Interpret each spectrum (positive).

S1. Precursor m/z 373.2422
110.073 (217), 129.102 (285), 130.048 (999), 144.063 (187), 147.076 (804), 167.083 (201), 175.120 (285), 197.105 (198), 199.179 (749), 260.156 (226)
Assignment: Low-mass fragments fit 147.076 C5H11N2O3+. No confident formula. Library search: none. Retention time: 77 s.

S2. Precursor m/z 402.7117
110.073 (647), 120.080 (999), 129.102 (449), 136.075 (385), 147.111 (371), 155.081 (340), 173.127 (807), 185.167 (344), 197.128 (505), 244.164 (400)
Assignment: Low-mass fragments fit 120.080 C8H10N+. Often a marker: 120.080 (phenylalanine immonium); isomers are possible. No confident formula. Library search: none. Retention time: 86 s.

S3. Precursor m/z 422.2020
102.055 (140, C4H8NO2+), 120.081 (999, C8H10N+), 129.066 (133, C5H9N2O2+), 129.102 (539), 130.086 (261, C6H12NO2+), 136.073 (401), 147.112 (144, C6H15N2O2+), 177.106 (144), 248.159 (233, C10H22N3O4+), 276.136 (160)
Assignment: Ion C19H28N5O6+, likely [M+H]+ of C19H27N5O6; structure open. A better scan would help confirm this. (p = 0.87). Retention time: 79 s.

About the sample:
Acquired on: maXis
Preparation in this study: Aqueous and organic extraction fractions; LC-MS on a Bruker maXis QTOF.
Sample metadata: run type: pooled QC
Project: Mouse dataset
Repository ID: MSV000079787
